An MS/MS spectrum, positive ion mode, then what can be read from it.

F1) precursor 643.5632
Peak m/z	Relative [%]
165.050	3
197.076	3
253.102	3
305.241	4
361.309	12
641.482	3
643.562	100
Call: Best ion formula, uncertain: C40H76NaO4+. RT = 5.8 min

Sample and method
Mass spectrometer: maXis
Material: synthetic acyl ester mixture with fatty acid C21:0
Method: LC-MS/MS, maXis Q-ToF, positive mode
Run type: standard
Title: Synthetic mixtures of acyl esters
